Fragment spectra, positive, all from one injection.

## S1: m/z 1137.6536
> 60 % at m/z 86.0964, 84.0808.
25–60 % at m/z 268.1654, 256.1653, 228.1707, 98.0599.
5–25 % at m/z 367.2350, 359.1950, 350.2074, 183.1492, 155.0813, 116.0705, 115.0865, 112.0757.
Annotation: Tentatively CCC(C)C1NC(=O)C(CCC(N)=O)N(C)C(=O)C(C(C)C)N(C)C(=O)CNC(=O)C2CCCN2C(=O)C(Cc2ccccc2)NC(=O)C(C(C)CC)OC(=O)C(CCC(=O)O)N(C)C(=O)C(C(C)C)NC(=O)C2CCCCN2C1=O or a related isomer (C57H88N10O14, [M+H]+). Elutes at 418 s.
Possible structures for C57H88N10O14 [M+H]+ (probability): CCC(C)C1NC(=O)C(CCC(N)=O)N(C)C(=O)C(C(C)C)N(C)C(=O)CNC(=O)C2CCCN2C(=O)C(Cc2ccccc2)NC(=O)C(C(C)CC)OC(=O)C(CCC(=O)O)N(C)C(=O)C(C(C)C)NC(=O)C2CCCCN2C1=O (0.63); other (0.37)
Fragment ions: 84.0808 C5H10N+; 86.0964 C5H12N+; 98.0599 C5H8NO+; 112.0757 C6H10NO+; 115.0865 C5H11N2O+; 116.0705 C5H10NO2+; 155.0813 C7H11N2O2+; 183.1492 C10H19N2O+; 228.1707 C11H22N3O2+; 256.1653 C12H22N3O3+; 268.1654 C13H22N3O3+; 367.2350 C19H27N8+

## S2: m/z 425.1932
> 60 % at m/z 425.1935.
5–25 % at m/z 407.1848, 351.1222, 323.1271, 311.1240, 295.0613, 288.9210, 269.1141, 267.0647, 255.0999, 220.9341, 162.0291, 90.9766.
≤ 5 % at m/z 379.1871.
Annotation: Best ion formula, uncertain: C23H30NaO6+. A better scan would help confirm this. Elutes at 422 s.

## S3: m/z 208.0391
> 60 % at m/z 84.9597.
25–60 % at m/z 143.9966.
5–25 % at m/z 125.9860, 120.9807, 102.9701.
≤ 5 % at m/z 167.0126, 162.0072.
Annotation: Reads as calcium adduct ion (CaC7H10N3O2+). Elutes at 422 s.

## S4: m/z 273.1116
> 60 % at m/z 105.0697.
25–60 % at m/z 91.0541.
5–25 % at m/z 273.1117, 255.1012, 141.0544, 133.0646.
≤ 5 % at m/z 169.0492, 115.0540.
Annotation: C16H17O4+; most likely C16H16O4 as [M+H]+. No structure assigned. Class: Linear 1,3-diarylpropanoids. Elutes at 430 s.
Possible structures for C16H16O4 [M+H]+ (probability): 2',6'-dihydroxy-4'-methoxydihydrochalcone, COc1cc(O)c(C(=O)CCc2ccccc2)c(O)c1 (0.30); other (0.70)
Fragment ions: 91.0541 C7H7+; 105.0697 C8H9+; 133.0646 C9H9O+; 141.0544 C7H9O3+; 255.1012 C16H15O3+; 273.1117 precursor

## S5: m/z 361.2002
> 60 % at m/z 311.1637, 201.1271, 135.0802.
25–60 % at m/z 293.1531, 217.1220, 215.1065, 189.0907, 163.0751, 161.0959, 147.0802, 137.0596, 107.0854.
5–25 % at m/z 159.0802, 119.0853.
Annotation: C21H29O5+; most likely C21H28O5 as [M+H]+. No structure assigned. Elutes at 436 s.
Possible structures for C21H28O5 [M+H]+ (probability): COC1(CC(C)=CCCC(C)=CC2CC(C)=CC(=O)O2)C=C(C)C(=O)O1 (in silico) (0.08); COC1(CC=C(C)CCC=C(C)C2CC=C(C)C(=O)O2)OC(=O)C=C1C (in silico) (0.03); COC1(C=C(C)CCCC(C)=CCCC2=CC(=O)OC2)C=C(C)C(=O)O1 (in silico) (0.03); other (0.86)
Fragment ions: 107.0854 C8H11+; 119.0853 C9H11+; 135.0802 C9H11O+; 137.0596 C8H9O2+; 147.0802 C10H11O+; 159.0802 C11H11O+; 161.0959 C11H13O+; 163.0751 C10H11O2+; 189.0907 C12H13O2+; 201.1271 C14H17O+; 215.1065 C14H15O2+; 217.1220 C14H17O2+; 293.1531 C20H21O2+; 311.1637 C20H23O3+

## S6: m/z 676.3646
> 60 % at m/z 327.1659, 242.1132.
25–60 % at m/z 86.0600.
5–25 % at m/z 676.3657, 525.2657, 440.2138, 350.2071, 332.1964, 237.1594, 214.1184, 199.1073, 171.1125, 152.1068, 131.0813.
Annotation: By mass alone: 171.1125 C8H15N2O2+, 152.1068 C9H14NO+, 131.0813 C5H11N2O2+, 86.0600 C4H8NO+. No formula scored well. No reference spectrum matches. Elutes at 441 s.

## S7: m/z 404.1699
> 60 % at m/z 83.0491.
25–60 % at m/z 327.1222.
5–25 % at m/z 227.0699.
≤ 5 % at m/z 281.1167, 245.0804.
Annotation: C21H26NO7+; most likely C21H22O7 as [M+NH4]+. No structure assigned. Class: Coumarins and derivatives. Elutes at 445 s.
Possible structures for C21H22O7 [M+NH4]+ (probability): CC=C(C)C(=O)OC1C(OC(C)=O)c2c(ccc3ccc(=O)oc23)OC1(C)C (0.30); Samidin, CC(=O)OC1c2c(ccc3ccc(=O)oc23)OC(C)(C)C1OC(=O)C=C(C)C (0.25); other (0.45)
Fragment ions: 83.0491 C5H7O+; 227.0699 C14H11O3+; 281.1167 C18H17O3+; 327.1222 C19H19O5+

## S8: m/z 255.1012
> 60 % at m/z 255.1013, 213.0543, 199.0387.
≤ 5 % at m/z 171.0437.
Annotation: [M+H]+ of C16H14O3, probably 3-(alpha,alpha-dimethylallyl)psoralen, C=CC(C)(C)c1cc2cc3ccoc3cc2oc1=O. Class: Coumarins and derivatives. Elutes at 460 s.
Possible structures for C16H14O3 [M+H]+ (probability): 3-(alpha,alpha-dimethylallyl)psoralen, C=CC(C)(C)c1cc2cc3ccoc3cc2oc1=O (0.74); other (0.26)
Fragment ions: 199.0387 C12H7O3+; 213.0543 C13H9O3+; 255.1013 precursor

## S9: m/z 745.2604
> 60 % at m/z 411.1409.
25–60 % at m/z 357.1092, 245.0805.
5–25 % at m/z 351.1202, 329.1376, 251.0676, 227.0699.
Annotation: Formula candidates: C42H42NaO11+ (score 0.18, explains 100%). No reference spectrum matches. Elutes at 461 s.

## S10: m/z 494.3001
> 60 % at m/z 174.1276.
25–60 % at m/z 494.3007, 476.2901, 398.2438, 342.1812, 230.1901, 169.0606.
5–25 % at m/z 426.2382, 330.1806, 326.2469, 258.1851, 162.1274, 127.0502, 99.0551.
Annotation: Tentatively C=CC(C)(C)C(=O)Nc1c(CC=C(C)C)cc(CC=C(C)C)cc1C(=O)CC1NC(=O)C(C)NC1=O or a related isomer (C29H39N3O4, [M+H]+). Elutes at 463 s.
Possible structures for C29H39N3O4 [M+H]+ (probability): C=CC(C)(C)C(=O)Nc1c(CC=C(C)C)cc(CC=C(C)C)cc1C(=O)CC1NC(=O)C(C)NC1=O (0.66); other (0.34)
Fragment ions: 99.0551 C4H7N2O+; 127.0502 C5H7N2O2+; 162.1274 C11H16N+; 169.0606 C7H9N2O3+; 174.1276 C12H16N+; 230.1901 C16H24N+; 258.1851 C17H24NO+; 326.2469 C22H32NO+; 330.1806 C18H24N3O3+; 342.1812 C19H24N3O3+; 398.2438 C23H32N3O3+; 426.2382 C24H32N3O4+; 476.2901 C29H38N3O3+; 494.3007 precursor

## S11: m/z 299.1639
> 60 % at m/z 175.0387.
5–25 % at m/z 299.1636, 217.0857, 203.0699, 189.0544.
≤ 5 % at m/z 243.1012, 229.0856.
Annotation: Tentatively 8-geranylumbelliferone, CC(C)=CCCC(C)=CCc1c(O)ccc2ccc(=O)oc12 or a related isomer (C19H22O3, [M+H]+). Elutes at 463 s.
Possible structures for C19H22O3 [M+H]+ (probability): ostruthin, CC(C)=CCCC(C)=CCc1cc2ccc(=O)oc2cc1O (0.27); 8-geranylumbelliferone, CC(C)=CCCC(C)=CCc1c(O)ccc2ccc(=O)oc12 (0.20); other (0.53)
Fragment ions: 175.0387 C10H7O3+; 189.0544 C11H9O3+; 203.0699 C12H11O3+; 217.0857 C13H13O3+; 243.1012 C15H15O3+; 299.1636 precursor

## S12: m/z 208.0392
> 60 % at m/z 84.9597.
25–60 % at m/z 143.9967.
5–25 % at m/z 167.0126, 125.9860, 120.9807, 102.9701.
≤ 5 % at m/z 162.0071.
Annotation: Reads as calcium adduct ion (CaC7H10N3O2+). Elutes at 482 s.

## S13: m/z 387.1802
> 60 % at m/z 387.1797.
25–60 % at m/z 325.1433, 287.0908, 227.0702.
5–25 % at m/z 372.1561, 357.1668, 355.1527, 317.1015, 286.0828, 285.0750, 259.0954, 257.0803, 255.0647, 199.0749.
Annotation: Tentatively (+)Gomisin-M2, COc1cc2c(c(OC)c1OC)-c1c(cc3c(c1O)OCO3)CC(C)C(C)C2 or a related isomer (C22H26O6, [M+H]+). Elutes at 485 s.
Possible structures for C22H26O6 [M+H]+ (probability): Gomisin L2, COc1c(O)cc2c(c1OC)-c1c(cc3c(c1OC)OCO3)CC(C)C(C)C2 (0.18); (+)Gomisin-M2, COc1cc2c(c(OC)c1OC)-c1c(cc3c(c1O)OCO3)CC(C)C(C)C2 (0.10); Schisanhenol B, COc1cc2c(c(O)c1OC)-c1c(cc3c(c1OC)OCO3)CC(C)C(C)C2 (0.08); other (0.64)
Fragment ions: 199.0749 C13H11O2+; 227.0702 C14H11O3+; 255.0647 C15H11O4+; 257.0803 C15H13O4+; 259.0954 C15H15O4+; 285.0750 C16H13O5+; 286.0828 C16H14O5+•; 287.0908 C16H15O5+; 317.1015 C17H17O6+; 325.1433 C20H21O4+; 355.1527 C21H23O5+; 372.1561 C21H24O6+•; 387.1797 precursor

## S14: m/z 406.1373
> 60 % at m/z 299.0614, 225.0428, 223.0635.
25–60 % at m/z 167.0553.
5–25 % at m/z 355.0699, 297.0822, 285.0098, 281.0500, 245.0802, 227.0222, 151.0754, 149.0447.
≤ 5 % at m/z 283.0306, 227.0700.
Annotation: Reads as siloxane background ion. Elutes at 508 s.

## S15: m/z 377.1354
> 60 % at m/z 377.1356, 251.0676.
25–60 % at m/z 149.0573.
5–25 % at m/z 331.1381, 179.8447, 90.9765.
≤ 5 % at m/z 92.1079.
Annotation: Best ion formula, uncertain: C21H22NaO5+. Elutes at 511 s.
Fragment ions: 149.0573 C7H10NaO2+; 251.0676 C14H12NaO3+; 377.1356 precursor

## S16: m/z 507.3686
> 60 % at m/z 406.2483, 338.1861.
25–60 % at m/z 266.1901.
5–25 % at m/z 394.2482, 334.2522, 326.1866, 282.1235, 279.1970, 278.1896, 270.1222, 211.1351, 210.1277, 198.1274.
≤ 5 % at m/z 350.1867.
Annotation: Formula candidates: C31H47N4O2+ (score 0.26, explains 84%). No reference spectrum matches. Elutes at 512 s.

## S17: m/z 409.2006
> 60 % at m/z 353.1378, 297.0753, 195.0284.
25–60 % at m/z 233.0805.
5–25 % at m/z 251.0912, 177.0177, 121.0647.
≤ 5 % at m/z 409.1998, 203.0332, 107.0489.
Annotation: [M+H]+ of C25H28O5, probably 6,8-Diprenylnaringenin, CC(C)=CCc1c(O)c(CC=C(C)C)c2c(c1O)C(=O)CC(c1ccc(O)cc1)O2. Elutes at 515 s.
Possible structures for C25H28O5 [M+H]+ (probability): 6,8-Diprenylnaringenin, CC(C)=CCc1c(O)c(CC=C(C)C)c2c(c1O)C(=O)CC(c1ccc(O)cc1)O2 (0.72); CC(C)=CCc1c(O)c(CC=C(C)C)c2c(c1O)C(=O)C(c1ccc(O)cc1)CO2 (0.06); other (0.22)
Fragment ions: 121.0647 C8H9O+; 177.0177 C9H5O4+; 195.0284 C9H7O5+; 233.0805 C13H13O4+; 251.0912 C13H15O5+; 297.0753 C17H13O5+; 353.1378 C21H21O5+; 409.1998 precursor

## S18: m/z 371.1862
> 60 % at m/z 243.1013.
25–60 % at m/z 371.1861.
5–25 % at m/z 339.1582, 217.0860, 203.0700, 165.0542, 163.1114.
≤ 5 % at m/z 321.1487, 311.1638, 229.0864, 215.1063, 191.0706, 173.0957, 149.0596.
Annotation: C22H27O5+; most likely C22H26O5 as [M+H]+. No structure assigned. Elutes at 522 s.
Fragment ions: 149.0596 C9H9O2+; 163.1114 C11H15O+; 165.0542 C9H9O3+; 173.0957 C12H13O+; 203.0700 C12H11O3+; 217.0860 C13H13O3+; 229.0864 C14H13O3+; 243.1013 C15H15O3+; 311.1638 C20H23O3+; 339.1582 C21H23O4+; 371.1861 precursor

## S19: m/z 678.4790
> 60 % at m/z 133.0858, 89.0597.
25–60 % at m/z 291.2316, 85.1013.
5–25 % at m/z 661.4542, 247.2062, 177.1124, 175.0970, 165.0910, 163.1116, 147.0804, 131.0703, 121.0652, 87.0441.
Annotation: Tentatively CCCCCCCCCc1ccc(OCCOCCOCCOCCOCCOCCOCCOCCOCCOCCO)cc1 or a related isomer (C35H64O11, [M+NH4]+). Elutes at 523 s.
Possible structures for C35H64O11 [M+NH4]+ (probability): CCCCCCCCCc1ccc(OCCOCCOCCOCCOCCOCCOCCOCCOCCOCCO)cc1 (0.17); CCCCCCC(C)(C)c1ccc(OCCOCCOCCOCCOCCOCCOCCOCCOCCOCCO)cc1 (0.14); CC(C)CC(C)CC(C)c1ccc(OCCOCCOCCOCCOCCOCCOCCOCCOCCOCCO)cc1 (0.06); other (0.63)
Fragment ions: 85.1013 C6H13+; 87.0441 C4H7O2+; 89.0597 C4H9O2+; 121.0652 C8H9O+; 131.0703 C6H11O3+; 133.0858 C6H13O3+; 147.0804 C10H11O+; 163.1116 C11H15O+; 165.0910 C10H13O2+; 175.0970 C8H15O4+; 177.1124 C8H17O4+; 247.2062 C17H27O+; 291.2316 C19H31O2+

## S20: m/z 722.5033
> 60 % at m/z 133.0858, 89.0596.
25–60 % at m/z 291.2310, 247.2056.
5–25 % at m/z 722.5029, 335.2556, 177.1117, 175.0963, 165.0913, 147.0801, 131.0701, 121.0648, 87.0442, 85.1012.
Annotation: Tentatively CCCCCCCCCc1ccc(OCCOCCOCCOCCOCCOCCOCCOCCOCCOCCOCCO)cc1 or a related isomer (C37H68O12, [M+NH4]+). Elutes at 524 s.
Possible structures for C37H68O12 [M+NH4]+ (probability): CCCCCCCCCc1ccc(OCCOCCOCCOCCOCCOCCOCCOCCOCCOCCOCCO)cc1 (0.37); CCCCCCC(C)(C)c1ccc(OCCOCCOCCOCCOCCOCCOCCOCCOCCOCCOCCO)cc1 (0.11); CCC(C)CCC(CC)c1ccc(OCCOCCOCCOCCOCCOCCOCCOCCOCCOCCOCCO)cc1 (0.06); other (0.46)
Fragment ions: 85.1012 C6H13+; 87.0442 C4H7O2+; 89.0596 C4H9O2+; 121.0648 C8H9O+; 131.0701 C6H11O3+; 133.0858 C6H13O3+; 147.0801 C10H11O+; 165.0913 C10H13O2+; 175.0963 C8H15O4+; 177.1117 C8H17O4+; 247.2056 C17H27O+; 291.2310 C19H31O2+; 722.5029 precursor

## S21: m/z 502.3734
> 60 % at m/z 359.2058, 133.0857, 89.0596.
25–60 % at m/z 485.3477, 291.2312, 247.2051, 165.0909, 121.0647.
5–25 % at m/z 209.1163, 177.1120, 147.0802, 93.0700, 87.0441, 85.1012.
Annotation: Tentatively CCCCCCCCCc1ccc(OCCOCCOCCOCCOCCOCCO)cc1 or a related isomer (C27H48O7, [M+NH4]+). Elutes at 526 s.
Possible structures for C27H48O7 [M+NH4]+ (probability): CCCCCCC(C)(C)c1ccc(OCCOCCOCCOCCOCCOCCO)cc1 (0.21); CCCCCCCCCc1ccc(OCCOCCOCCOCCOCCOCCO)cc1 (0.14); other (0.65)
Fragment ions: 85.1012 C6H13+; 87.0441 C4H7O2+; 93.0700 C7H9+; 121.0647 C8H9O+; 147.0802 C10H11O+; 165.0909 C10H13O2+; 209.1163 C12H17O3+; 247.2051 C17H27O+; 359.2058 C18H31O7+; 485.3477 C27H49O7+

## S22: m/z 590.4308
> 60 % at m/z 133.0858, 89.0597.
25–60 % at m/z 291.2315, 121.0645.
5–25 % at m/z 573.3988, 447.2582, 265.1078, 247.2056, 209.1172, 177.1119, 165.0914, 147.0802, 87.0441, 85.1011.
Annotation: By mass alone: 133.0858 C6H13O3+, 121.0645 C8H9O+, 89.0597 C4H9O2+, 87.0441 C4H7O2+, 85.1011 C6H13+. No formula scored well. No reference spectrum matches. Elutes at 528 s.

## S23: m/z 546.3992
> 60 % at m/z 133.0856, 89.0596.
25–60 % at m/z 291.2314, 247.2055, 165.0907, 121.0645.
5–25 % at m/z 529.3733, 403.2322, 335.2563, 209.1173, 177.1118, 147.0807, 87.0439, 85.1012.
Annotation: Tentatively CCCCCCCCCc1ccc(OCCOCCOCCOCCOCCOCCOCCO)cc1 or a related isomer (C29H52O8, [M+NH4]+). Elutes at 530 s.
Possible structures for C29H52O8 [M+NH4]+ (probability): CCCCCCCCCc1ccc(OCCOCCOCCOCCOCCOCCOCCO)cc1 (0.22); CCCCCCC(C)(C)c1ccc(OCCOCCOCCOCCOCCOCCOCCO)cc1 (0.18); other (0.60)
Fragment ions: 85.1012 C6H13+; 87.0439 C4H7O2+; 121.0645 C8H9O+; 147.0807 C10H11O+; 165.0907 C10H13O2+; 209.1173 C12H17O3+; 247.2055 C17H27O+; 291.2314 C19H31O2+; 403.2322 C20H35O8+; 529.3733 C29H53O8+

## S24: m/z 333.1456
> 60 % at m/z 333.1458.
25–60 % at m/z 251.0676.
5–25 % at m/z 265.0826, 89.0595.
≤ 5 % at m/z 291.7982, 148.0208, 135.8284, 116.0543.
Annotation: [M+Na]+ of C20H22O3, probably C=CC1(C)CC(C=C(C)C)Oc2c1c(=O)oc1cccc(C)c21. Elutes at 537 s.
Possible structures for C20H22O3 [M+Na]+ (probability): C=CC1(C)CC(C=C(C)C)Oc2c1c(=O)oc1cccc(C)c21 (0.71); C=CC1(CCC=C(C)C)COc2c1c(=O)oc1cccc(C)c21 (0.07); other (0.22)
Fragment ions: 251.0676 C14H12NaO3+; 265.0826 C15H14NaO3+; 333.1458 precursor

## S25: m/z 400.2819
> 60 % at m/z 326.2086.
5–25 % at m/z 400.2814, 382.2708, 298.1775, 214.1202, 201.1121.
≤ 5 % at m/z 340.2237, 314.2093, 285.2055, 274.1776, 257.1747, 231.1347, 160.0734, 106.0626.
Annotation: Tentatively the lipid FA 18:3;O2 amide of piperidine (C23H39NO3, [M+Na]+). Another ion of the same compound would help confirm this. Elutes at 544 s.
Fragment ions: 106.0626 C5H9NNa+; 160.0734 C8H11NNaO+; 201.1121 C11H16NNaO+•; 214.1202 C12H17NNaO+; 274.1776 C15H25NNaO2+; 298.1775 C17H25NNaO2+; 314.2093 C18H29NNaO2+; 326.2086 C19H29NNaO2+; 382.2708 C23H37NNaO2+; 400.2814 precursor

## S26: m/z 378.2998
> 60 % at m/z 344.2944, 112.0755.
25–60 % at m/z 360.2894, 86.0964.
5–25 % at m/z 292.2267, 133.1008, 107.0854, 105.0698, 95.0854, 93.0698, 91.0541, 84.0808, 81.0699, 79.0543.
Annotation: Composition C23H40NO3+; not identified further. Elutes at 544 s.
Fragment ions: 79.0543 C6H7+; 81.0699 C6H9+; 84.0808 C5H10N+; 86.0964 C5H12N+; 91.0541 C7H7+; 93.0698 C7H9+; 95.0854 C7H11+; 105.0698 C8H9+; 107.0854 C8H11+; 112.0755 C6H10NO+; 133.1008 C10H13+; 292.2267 C18H30NO2+; 360.2894 C23H38NO2+

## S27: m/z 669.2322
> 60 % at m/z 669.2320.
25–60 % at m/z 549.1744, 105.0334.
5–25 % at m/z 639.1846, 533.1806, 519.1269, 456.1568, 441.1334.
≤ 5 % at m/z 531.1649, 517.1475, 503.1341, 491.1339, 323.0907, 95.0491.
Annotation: Formula candidates: C38H37O11+ (score 0.83, explains 89%). Top candidate: [M+H]+ of C38H36O11. Assuming C38H37O11+: fragment formulas: 639.1846 C36H31O11+, 549.1744 C30H29O10+, 533.1806 C30H29O9+, 531.1649 C30H27O9+, 519.1269 C28H23O10+, 517.1475 C29H25O9+, 503.1341 C28H23O9+, 491.1339 C27H23O9+, 441.1334 C27H21O6+, 323.0907 C19H15O5+, 105.0334 C7H5O+, 95.0491 C6H7O+. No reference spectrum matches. Elutes at 554 s.

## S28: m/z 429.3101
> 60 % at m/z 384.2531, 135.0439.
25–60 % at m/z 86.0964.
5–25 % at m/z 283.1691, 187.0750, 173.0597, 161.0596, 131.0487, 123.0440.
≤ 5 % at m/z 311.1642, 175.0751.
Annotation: Best ion formula, uncertain: C26H41N2O3+. Elutes at 555 s.
Fragment ions: 86.0964 C5H12N+; 123.0440 C7H7O2+; 131.0487 C9H7O+; 135.0439 C8H7O2+; 161.0596 C10H9O2+; 173.0597 C11H9O2+; 175.0751 C11H11O2+; 187.0750 C12H11O2+; 283.1691 C19H23O2+; 384.2531 C24H34NO3+

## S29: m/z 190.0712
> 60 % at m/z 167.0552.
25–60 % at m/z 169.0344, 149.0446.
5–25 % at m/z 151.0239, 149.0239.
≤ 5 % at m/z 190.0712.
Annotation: Reads as siloxane background ion. Elutes at 563 s.

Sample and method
MS platform: Q Exactive
This injection: material: NIH natural product standard mixture; treatment: post-column ammonium acetate
Project: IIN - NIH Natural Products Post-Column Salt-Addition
